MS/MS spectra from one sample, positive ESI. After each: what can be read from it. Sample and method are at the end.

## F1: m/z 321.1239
strong (>30%): 107.0498 [C7H7O+] 169.0766 [C11H9N2+] 207.0658 215.0823 [C12H11N2O2+] 261.1128 289.1078 321.1242 [C19H17N2O3+ precursor]
medium (5-30%): 87.0447 [C4H7O2+] 91.0549 [C7H7+] 98.0971 115.0392 [C5H7O3+] 123.0445 [C7H7O2+] 139.0390 [C7H7O3+] 147.0444 [C9H7O2+] 175.0396 [C10H7O3+] 177.0544 213.0916 [C14H13O2+] 216.0845 216.1032 [C13H14NO2+] 229.0856 271.0976 290.1104
Ion C19H17N2O3+, likely [M+H]+ of C19H16N2O3; structure open. A better scan would help confirm this. (p = 0.73). RT 9.3 min.

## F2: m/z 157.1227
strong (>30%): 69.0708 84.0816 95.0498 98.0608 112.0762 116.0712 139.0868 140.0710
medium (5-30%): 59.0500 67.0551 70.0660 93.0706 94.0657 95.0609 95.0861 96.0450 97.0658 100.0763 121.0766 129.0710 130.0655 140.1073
Small ions: 112.0762 C6H10NO+, 100.0763 C5H10NO+, 98.0608 C5H8NO+, 97.0658 C6H9O+, 95.0861 C7H11+, 84.0816 C5H10N+, 69.0708 C5H9+, 67.0551 C5H7+, 59.0500 C3H7O+. Commonly read as 84.0816 (lysine or pipecolate immonium), though other structures fit. No confident formula. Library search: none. RT 9.3 min.

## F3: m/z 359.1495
strong (>30%): 137.0602 [C8H9O2+]
medium (5-30%): 91.0549 [C7H7+] 103.0549 [C8H7+] 105.0705 [C8H9+] 119.0497 [C8H7O+] 131.0498 [C9H7O+] 133.0654 [C9H9O+] 138.0635 147.0446 [C9H7O2+] 149.0602 [C9H9O2+] 151.0759 [C9H11O2+] 161.0602 [C10H9O2+] 162.0680 163.0757 [C10H11O2+] 175.0759 [C11H11O2+] 179.0710 [C10H11O3+] 187.0760 [C12H11O2+] 193.0865 [C11H13O3+] 205.0864 [C12H13O3+] 311.1285 [C19H19O4+]
weak (<5%): 219.0809 279.1026 [C18H15O3+]
[M+H-H2O]+ of C20H24O7; best candidate, uncertain: COc1cc(C(O)C(CO)Oc2ccc(C=CCO)cc2OC)ccc1O. (p = 0.59). RT 9.3 min.
Structure candidates for C20H24O7 [M+H-H2O]+, most likely first: COc1cc(C(O)C(CO)Oc2ccc(C=CCO)cc2OC)ccc1O 59%; not listed 41%

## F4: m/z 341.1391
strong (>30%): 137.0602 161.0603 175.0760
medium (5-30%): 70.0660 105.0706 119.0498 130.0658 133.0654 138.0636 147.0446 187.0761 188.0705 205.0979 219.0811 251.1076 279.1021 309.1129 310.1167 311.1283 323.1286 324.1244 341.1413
Mass differences fit CH4O to 309.1129. Candidate ion formulas, none certain: C12H25N2O7S+, score 0.50. Top candidate: [M+H]+ of C12H24N2O7S. Under C12H25N2O7S+: fragments: 323.1286 C12H23N2O6S+, 311.1283 C11H23N2O6S+, 309.1129 C11H21N2O6S+, 279.1021 C10H19N2O5S+, 251.1076 C9H19N2O4S+, 219.0811 C8H15N2O3S+, 205.0979 C11H13N2O2+, 187.0761 C12H11O2+, 175.0760 C11H11O2+, 161.0603 C10H9O2+, 147.0446 C9H7O2+, 137.0602 C8H9O2+, 133.0654 C9H9O+, 130.0658 C9H8N+, 119.0498 C8H7O+, 105.0706 C8H9+, 70.0660 C4H8N+. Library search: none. RT 9.3 min.

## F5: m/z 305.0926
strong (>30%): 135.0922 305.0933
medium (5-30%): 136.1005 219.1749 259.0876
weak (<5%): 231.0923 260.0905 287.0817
Ion formula probably C18H13N2O3+. RT 9.3 min.

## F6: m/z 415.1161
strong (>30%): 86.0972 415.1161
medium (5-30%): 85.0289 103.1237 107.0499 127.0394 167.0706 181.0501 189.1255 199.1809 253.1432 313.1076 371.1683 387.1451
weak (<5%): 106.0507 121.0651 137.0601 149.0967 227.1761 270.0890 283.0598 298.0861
Small ions: 149.0967 C10H13O+, 127.0394 C6H7O3+, 121.0651 C8H9O+, 107.0499 C7H7O+, 106.0507 C3H8NO3+, 103.1237 C5H15N2+, 86.0972 C5H12N+, 85.0289 C4H5O2+. Commonly read as 86.0972 (leucine or isoleucine immonium), though other structures fit. No confident formula. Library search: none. RT 9.3 min.

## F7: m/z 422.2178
strong (>30%): 98.9849 107.0499 [C7H7O+] 116.0712 127.0396 [C6H7O3+] 131.0498 [C9H7O+] 137.0601 [C8H9O2+] 299.0545 317.0642
medium (5-30%): 105.0706 [C8H9+] 109.0289 [C6H5O2+] 119.0496 [C8H7O+] 151.0757 [C9H11O2+] 161.0600 [C10H9O2+] 163.0760 [C10H11O2+] 173.0215 173.1287 179.0707 [C10H11O3+] 260.0998 310.1747 349.0462 363.1465 [C19H23O7+] 377.1214
Ion formula probably C22H32NO7+. (p = 0.79). RT 9.3 min.

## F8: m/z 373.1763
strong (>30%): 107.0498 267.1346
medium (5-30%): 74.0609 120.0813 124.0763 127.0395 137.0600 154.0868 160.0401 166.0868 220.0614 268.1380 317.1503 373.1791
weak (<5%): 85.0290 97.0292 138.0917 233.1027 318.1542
Candidate ion formulas, none certain: C20H25N2O5+, score 0.77. Top candidate: [M+H]+ of C20H24N2O5. Under C20H25N2O5+: assigned ions: 317.1503 C17H21N2O4+, 267.1346 C13H19N2O4+, 220.0614 C11H10NO4+, 166.0868 C9H12NO2+, 160.0401 C9H6NO2+, 154.0868 C8H12NO2+, 138.0917 C8H12NO+, 137.0600 C8H9O2+, 127.0395 C6H7O3+, 124.0763 C7H10NO+, 120.0813 C8H10N+, 107.0498 C7H7O+, 97.0292 C5H5O2+, 85.0290 C4H5O2+, 74.0609 C3H8NO+. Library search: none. RT 9.3 min.

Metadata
Organism or sample type: Cyrtopodium glutiniferum
Instrument: Q Exactive Plus
Preparation in this study: Orchid extracts analysed on a Q Exactive Plus mass spectrometer.
Data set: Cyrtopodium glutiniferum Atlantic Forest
